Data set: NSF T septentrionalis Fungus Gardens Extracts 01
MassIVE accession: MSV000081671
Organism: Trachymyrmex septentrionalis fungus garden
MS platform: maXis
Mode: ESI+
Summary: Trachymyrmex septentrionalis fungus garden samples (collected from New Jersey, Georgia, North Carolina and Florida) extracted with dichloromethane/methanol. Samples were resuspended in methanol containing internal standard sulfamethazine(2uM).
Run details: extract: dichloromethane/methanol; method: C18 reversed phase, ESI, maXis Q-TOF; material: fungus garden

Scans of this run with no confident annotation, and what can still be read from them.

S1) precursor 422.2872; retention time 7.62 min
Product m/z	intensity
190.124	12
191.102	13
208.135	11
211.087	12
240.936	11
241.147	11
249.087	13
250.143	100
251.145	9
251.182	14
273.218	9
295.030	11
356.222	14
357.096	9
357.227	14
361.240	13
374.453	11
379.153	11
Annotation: Best ion formula, uncertain: C24H40NO5+. A better scan would help confirm this.

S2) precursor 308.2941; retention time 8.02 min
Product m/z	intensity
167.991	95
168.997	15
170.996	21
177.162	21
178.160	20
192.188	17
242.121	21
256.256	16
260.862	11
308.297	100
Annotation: Best ion formula, uncertain: C20H38NO+. A better scan would help confirm this.

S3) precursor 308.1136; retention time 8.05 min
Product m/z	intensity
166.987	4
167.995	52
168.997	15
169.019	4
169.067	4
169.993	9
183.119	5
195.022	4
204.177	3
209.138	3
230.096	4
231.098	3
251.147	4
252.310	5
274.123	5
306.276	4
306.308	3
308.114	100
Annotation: Reads as metal adduct ion.

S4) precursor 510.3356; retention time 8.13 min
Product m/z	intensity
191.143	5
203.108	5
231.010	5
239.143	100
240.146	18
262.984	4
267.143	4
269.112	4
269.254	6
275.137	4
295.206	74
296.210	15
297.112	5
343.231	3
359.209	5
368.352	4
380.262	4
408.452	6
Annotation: C35H44NO2+; most likely C35H40O2 as [M+NH4]+. No structure assigned. A better scan would help confirm this.
Peaks:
295.206: C21H27O+
239.143: C17H19O+
191.143: C13H19O+

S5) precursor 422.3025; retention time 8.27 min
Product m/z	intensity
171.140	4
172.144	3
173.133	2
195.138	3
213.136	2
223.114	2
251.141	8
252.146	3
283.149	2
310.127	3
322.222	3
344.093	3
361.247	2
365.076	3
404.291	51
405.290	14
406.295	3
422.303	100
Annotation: Precursor loses H2O to 404.291. Candidate ion formulas, none certain: C21H45NO5P+ (score 0.47, explains 36%).

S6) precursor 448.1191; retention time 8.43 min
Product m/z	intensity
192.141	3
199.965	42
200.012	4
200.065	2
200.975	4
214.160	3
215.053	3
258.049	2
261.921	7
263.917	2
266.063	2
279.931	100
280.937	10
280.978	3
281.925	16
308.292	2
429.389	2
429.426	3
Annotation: Candidate ion formulas, none certain: C19H27ClNO7S+ (score 0.11, explains 59%).

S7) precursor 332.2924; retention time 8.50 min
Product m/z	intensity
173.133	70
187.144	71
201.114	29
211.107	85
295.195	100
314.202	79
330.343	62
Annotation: Best ion formula, uncertain: C20H39NNaO+. This ion alone may not settle the call.

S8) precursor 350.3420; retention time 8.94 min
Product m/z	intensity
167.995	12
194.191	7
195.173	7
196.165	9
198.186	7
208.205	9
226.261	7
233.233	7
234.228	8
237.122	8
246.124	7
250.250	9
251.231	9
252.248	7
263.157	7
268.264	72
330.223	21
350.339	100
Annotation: Best ion formula, uncertain: C23H44NO+.

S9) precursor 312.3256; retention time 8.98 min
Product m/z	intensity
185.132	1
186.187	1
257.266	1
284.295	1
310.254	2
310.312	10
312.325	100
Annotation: The ion is C20H42NO+.

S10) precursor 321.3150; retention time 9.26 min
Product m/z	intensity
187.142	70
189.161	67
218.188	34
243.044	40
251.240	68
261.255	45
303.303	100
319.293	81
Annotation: Best ion formula, uncertain: C22H41O+. Some main peaks are unassigned, so the spectrum may be mixed.

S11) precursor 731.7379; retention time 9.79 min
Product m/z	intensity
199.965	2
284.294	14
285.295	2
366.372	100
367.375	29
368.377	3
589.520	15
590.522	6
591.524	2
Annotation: Best ion formula, uncertain: C48H95N2O2+.
Peaks:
366.372: C24H48NO+
284.294: C18H38NO+

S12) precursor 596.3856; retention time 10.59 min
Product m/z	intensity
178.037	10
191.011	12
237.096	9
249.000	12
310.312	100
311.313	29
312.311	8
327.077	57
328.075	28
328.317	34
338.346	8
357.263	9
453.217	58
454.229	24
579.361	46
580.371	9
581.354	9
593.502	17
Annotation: Best ion formula, uncertain: C36H55NO4P+. This ion alone may not settle the call.

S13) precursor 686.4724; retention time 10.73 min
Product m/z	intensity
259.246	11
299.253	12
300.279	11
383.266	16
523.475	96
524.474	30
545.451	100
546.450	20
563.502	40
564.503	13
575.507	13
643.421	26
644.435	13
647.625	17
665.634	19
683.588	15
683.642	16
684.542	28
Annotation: Tentatively the lipid PE 30:0 (C35H70NO8P, [M+Na]+).

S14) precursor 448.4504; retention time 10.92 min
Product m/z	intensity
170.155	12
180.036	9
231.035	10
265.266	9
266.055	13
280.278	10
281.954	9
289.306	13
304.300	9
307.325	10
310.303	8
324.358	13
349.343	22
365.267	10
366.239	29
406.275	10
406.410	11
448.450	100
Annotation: Best ion formula, uncertain: C30H58NO+. A better scan would help confirm this.

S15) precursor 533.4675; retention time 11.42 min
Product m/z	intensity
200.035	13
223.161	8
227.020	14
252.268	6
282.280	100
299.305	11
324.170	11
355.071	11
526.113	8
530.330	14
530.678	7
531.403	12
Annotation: Candidate ion formulas, none certain: C33H61N2O3+ (score 0.23, explains 35%).

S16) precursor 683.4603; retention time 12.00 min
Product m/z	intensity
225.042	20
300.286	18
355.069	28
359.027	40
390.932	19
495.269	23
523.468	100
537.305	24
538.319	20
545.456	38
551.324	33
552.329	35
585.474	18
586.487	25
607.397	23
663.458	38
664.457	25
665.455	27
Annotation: The ion is C36H69NaO8P+. A better scan would help confirm this.

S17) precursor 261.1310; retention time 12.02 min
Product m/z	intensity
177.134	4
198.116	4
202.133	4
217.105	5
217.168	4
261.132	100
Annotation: Tentatively pentaethylene glycol, OCCOCCOCCOCCOCCO (C10H22O6, [M+Na]+).

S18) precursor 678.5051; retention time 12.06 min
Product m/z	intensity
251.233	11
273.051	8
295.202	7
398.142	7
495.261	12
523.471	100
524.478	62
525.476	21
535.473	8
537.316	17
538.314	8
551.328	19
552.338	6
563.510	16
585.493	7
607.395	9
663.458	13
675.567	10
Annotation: Best ion formula, uncertain: C36H73NO8P+.
Peaks:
535.473: C34H63O4+
523.471: C33H63O4+
295.202: C14H32O4P+
273.051: C11H14O6P+

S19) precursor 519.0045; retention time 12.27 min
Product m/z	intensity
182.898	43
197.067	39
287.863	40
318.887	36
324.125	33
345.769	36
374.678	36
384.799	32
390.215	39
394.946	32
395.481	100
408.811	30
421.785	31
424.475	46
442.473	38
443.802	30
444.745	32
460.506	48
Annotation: Reads as inorganic or metal-containing ion.
